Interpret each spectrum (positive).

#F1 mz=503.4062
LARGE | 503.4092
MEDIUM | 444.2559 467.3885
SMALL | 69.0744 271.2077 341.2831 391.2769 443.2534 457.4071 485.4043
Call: No formula scored well. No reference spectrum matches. Eluted at 125 s.

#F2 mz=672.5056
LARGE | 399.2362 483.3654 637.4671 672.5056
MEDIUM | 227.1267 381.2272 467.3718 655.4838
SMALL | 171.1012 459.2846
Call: Tentative composition C37H70NO9+. Eluted at 214 s.
Peak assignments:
- 171.1012 = C9H15O3+
- 227.1267 = C12H19O4+
- 399.2362 = C21H35O7+
- 467.3718 = C28H51O5+
- 483.3654 = C28H51O6+
- 637.4671 = C37H65O8+ loss of H2O + NH3
- 672.5056 = precursor

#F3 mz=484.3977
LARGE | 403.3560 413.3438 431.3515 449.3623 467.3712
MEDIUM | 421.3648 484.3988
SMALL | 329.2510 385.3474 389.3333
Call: Tentative composition C28H54NO5+. Confidence 0.69. Eluted at 65 s.
Peak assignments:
- 385.3474 = C27H45O+ loss of CH9NO4
- 403.3560 = C27H47O2+ loss of CH7NO3
- 413.3438 = C28H45O2+ loss of H9NO3
- 421.3648 = C27H49O3+ loss of CH5NO2
- 431.3515 = C28H47O3+ loss of 2 H2O + NH3
- 449.3623 = C28H49O4+ loss of H2O + NH3
- 467.3712 = C28H51O5+ loss of NH3
- 484.3988 = precursor

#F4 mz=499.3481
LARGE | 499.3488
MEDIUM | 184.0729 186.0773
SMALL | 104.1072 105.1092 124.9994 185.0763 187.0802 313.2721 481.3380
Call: Neutral losses: H2O to 481.3380. Fragments with one fitting formula: 104.1072 C5H14NO+. Possible markers: 104.1072 (choline). No formula scored well. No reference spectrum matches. Eluted at 94 s.

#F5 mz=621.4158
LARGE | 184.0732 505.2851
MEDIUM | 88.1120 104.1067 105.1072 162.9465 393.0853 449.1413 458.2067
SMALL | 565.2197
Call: Fragments with one fitting formula: 104.1067 C5H14NO+, 88.1120 C5H14N+. Possible markers: 104.1067 (choline). No formula scored well. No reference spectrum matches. Eluted at 119 s.

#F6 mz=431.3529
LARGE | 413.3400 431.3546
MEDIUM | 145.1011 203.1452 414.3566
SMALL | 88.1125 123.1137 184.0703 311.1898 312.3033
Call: Tentative composition C28H47O3+. May be an in-source fragment. Confidence 0.66. Eluted at 120 s.
Peak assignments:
- 145.1011 = C11H13+
- 413.3400 = C28H45O2+ loss of H2O
- 431.3546 = precursor

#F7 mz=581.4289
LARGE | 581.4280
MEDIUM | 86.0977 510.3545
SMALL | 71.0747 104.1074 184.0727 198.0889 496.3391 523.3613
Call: Ion C29H62N2O7P+, likely [M]+ of C29H62N2O7P; structure open. Eluted at 100 s.

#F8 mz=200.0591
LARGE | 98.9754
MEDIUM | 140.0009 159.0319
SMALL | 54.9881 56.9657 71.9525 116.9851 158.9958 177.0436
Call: Probably not a sample metabolite as such: calcium adduct ion, CaC7H14NO3+. Confidence 0.58. Eluted at 234 s.

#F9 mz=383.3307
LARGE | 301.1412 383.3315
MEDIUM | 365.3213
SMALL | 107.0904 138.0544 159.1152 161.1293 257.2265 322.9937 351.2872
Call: Composition C27H43O+; not identified further. Eluted at 122 s.

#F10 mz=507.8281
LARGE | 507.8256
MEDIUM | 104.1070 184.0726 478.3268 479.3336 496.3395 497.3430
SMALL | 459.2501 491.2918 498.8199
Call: Fragments with one fitting formula: 104.1070 C5H14NO+. Possible markers: 104.1070 (choline). No formula scored well. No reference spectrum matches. Eluted at 99 s.

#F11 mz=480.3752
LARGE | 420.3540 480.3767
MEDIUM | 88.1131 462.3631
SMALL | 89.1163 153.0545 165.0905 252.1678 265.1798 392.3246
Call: Neutral losses: H2O to 462.3631, C2H4O2 to 420.3540. Fragments with one fitting formula: 88.1131 C5H14N+. No formula scored well. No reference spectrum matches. Eluted at 249 s.

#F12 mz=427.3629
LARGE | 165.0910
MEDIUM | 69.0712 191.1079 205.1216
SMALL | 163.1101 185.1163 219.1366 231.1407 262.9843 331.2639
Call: Candidate ion formulas, none certain: C23H47N4O3+, score 0.13. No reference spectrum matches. Eluted at 298 s.

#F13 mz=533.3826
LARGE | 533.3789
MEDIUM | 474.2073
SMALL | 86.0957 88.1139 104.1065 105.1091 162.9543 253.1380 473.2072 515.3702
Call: Neutral losses: H2O to 515.3702. Fragments with one fitting formula: 104.1065 C5H14NO+, 86.0957 C5H12N+. Possible markers: 104.1065 (choline). No formula scored well. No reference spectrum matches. Eluted at 72 s.

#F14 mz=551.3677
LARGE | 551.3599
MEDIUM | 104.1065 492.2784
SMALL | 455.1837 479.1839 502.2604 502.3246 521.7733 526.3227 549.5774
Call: Fragments with one fitting formula: 104.1065 C5H14NO+. Possible markers: 104.1065 (choline). No formula scored well. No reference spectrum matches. Eluted at 78 s.

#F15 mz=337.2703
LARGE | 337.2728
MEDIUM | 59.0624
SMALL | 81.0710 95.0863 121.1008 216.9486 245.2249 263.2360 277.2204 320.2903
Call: Fragments with one fitting formula: 121.1008 C9H13+, 95.0863 C7H11+, 81.0710 C6H9+. No formula scored well. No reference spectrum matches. Eluted at 140 s.

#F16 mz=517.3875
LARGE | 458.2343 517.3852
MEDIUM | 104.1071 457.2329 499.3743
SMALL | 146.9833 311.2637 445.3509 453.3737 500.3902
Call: Neutral losses: H2O to 499.3743. Fragments with one fitting formula: 104.1071 C5H14NO+. No formula scored well. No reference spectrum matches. Eluted at 72 s.

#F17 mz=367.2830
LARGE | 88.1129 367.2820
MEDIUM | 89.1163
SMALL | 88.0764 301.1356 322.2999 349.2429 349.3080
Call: Tentative composition C20H40NaO4+. Another ion of the same compound would help confirm this. Eluted at 208 s.

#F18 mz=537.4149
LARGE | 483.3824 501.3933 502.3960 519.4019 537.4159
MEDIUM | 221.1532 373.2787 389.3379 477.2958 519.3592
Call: Tentative composition C32H57O6+. Confidence 0.75. Eluted at 68 s.
Peak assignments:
- 221.1532 = C14H21O2+
- 389.3379 = C26H45O2+
- 483.3824 = C32H51O3+ loss of 3 H2O
- 501.3933 = C32H53O4+ loss of 2 H2O
- 519.4019 = C32H55O5+ loss of H2O
- 537.4159 = precursor

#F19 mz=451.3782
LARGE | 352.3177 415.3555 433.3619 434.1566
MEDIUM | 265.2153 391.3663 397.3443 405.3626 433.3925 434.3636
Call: Neutral losses: 2 H2O to 415.3555, 3 H2O to 397.3443. No formula scored well. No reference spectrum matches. Eluted at 124 s.

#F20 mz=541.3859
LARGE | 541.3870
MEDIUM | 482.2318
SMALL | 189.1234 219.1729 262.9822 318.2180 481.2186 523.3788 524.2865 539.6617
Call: Tentative composition C32H54NaO5+. Another ion of the same compound would help confirm this. Eluted at 65 s.

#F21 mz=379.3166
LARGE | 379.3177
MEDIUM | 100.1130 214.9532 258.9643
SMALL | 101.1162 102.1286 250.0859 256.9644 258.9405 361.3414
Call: Fragments with one fitting formula: 102.1286 C6H16N+, 100.1130 C6H14N+. No formula scored well. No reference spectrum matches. Eluted at 297 s.

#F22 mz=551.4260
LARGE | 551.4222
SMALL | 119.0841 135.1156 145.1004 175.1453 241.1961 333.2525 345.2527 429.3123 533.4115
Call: Tentative composition C40H55O+. Eluted at 280 s.

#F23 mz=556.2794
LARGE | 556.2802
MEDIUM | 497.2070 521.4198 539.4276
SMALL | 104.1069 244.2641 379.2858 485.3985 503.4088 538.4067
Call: Neutral losses: C3H9N to 497.2070. Fragments with one fitting formula: 104.1069 C5H14NO+. Possible markers: 104.1069 (choline). No formula scored well. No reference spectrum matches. Eluted at 65 s.

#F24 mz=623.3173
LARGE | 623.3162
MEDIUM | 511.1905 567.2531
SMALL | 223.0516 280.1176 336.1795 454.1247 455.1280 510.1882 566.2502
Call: Tentative composition C33H51O7P2+. What was isolated is the M+2 isotope of that ion. Eluted at 286 s.

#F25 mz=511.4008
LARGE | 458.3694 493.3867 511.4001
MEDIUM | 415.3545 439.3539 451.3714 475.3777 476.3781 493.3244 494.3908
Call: Tentative composition C30H55O6+. Another ion of the same compound would help confirm this. Eluted at 69 s.

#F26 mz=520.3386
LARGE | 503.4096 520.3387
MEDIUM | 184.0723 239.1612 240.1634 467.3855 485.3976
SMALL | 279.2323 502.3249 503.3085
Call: Tentative composition C26H51NO7P+. Eluted at 172 s.

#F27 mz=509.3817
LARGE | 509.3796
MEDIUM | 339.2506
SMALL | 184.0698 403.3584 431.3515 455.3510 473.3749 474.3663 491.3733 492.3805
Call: Neutral losses: H2O to 491.3733, 3 H2O to 455.3510. No formula scored well. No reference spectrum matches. Eluted at 67 s.

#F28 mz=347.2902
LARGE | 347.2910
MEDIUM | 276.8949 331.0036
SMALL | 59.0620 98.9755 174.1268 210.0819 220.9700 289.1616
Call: Tentative composition C21H40NaO2+. Another ion of the same compound would help confirm this. Eluted at 244 s.

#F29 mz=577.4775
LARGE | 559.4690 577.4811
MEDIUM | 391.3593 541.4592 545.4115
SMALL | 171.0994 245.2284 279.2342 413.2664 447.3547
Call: Ion C36H65O5+, likely [M+H]+ of C36H64O5; structure open. This scan alone may not settle the call. Confidence 0.76. Eluted at 177 s.
Peak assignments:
- 391.3593 = C26H47O2+
- 541.4592 = C36H61O3+ loss of 2 H2O
- 559.4690 = C36H63O4+ loss of H2O
- 577.4811 = precursor

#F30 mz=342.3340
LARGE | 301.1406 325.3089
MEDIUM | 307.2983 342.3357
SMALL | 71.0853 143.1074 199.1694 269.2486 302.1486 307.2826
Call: Tentative composition C21H44NO2+. Eluted at 244 s.

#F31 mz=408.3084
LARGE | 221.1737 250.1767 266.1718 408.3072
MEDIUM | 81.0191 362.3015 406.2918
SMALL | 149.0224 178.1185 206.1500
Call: Neutral losses: CH2O2 to 362.3015. Candidate ion formulas, none certain: C22H43NNaO4+, score 0.08. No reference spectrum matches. Eluted at 179 s.

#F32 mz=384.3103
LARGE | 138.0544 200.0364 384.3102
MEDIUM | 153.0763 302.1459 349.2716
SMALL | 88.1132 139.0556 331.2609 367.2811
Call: Tentative composition C22H42NO4+. Eluted at 64 s.

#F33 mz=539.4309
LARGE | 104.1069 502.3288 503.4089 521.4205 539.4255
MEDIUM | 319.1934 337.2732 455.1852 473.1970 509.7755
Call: Neutral losses: H2O to 521.4205, 2 H2O to 503.4089. Fragments with one fitting formula: 104.1069 C5H14NO+. Possible markers: 104.1069 (choline). No formula scored well. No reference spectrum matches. Eluted at 77 s.

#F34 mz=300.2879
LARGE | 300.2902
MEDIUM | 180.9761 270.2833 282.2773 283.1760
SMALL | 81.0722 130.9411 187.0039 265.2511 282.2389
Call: Tentative composition C18H38NO2+. Eluted at 145 s.

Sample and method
Organism: Homo sapiens
Study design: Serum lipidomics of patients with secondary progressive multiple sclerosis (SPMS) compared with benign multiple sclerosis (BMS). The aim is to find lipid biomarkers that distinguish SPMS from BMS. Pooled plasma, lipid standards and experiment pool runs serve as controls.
Preparation in this study: Serum lipid extraction.
Sample metadata: clinical group: secondary progressive multiple sclerosis; material: serum; method: LC-QTOF positive mode
Title: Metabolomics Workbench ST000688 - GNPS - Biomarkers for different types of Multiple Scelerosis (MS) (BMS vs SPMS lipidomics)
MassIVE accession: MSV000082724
